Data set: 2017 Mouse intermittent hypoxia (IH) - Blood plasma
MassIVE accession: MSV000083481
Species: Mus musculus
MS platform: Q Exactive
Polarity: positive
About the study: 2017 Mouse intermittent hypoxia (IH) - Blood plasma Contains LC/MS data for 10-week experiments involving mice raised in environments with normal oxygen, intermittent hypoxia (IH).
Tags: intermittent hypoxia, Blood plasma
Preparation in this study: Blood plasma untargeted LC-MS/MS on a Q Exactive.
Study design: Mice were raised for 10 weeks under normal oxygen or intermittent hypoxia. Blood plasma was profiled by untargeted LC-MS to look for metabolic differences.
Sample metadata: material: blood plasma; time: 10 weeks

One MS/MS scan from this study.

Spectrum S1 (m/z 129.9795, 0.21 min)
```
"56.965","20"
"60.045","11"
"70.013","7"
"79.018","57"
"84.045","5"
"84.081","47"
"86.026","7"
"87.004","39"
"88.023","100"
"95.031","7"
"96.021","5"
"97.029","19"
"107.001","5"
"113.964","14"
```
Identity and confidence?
Formula: undetermined. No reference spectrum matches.
